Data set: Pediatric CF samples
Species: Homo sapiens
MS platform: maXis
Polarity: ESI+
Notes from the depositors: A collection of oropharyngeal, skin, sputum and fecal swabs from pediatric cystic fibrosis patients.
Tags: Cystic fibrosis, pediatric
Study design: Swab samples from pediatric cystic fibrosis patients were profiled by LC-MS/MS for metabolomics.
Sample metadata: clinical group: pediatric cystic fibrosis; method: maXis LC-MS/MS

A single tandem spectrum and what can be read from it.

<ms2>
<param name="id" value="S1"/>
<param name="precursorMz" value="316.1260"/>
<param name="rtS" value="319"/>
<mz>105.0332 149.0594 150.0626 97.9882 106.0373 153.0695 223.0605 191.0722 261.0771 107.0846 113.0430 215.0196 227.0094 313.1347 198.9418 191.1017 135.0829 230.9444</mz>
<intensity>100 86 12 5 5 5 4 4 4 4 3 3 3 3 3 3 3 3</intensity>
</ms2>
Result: Tentatively Diethylene glycol dibenzoate, O=C(OCCOCCOC(=O)c1ccccc1)c1ccccc1 (C18H18O5, [M+H]+). The selected precursor is its M+1 isotope peak. Estimated probability 0.64.
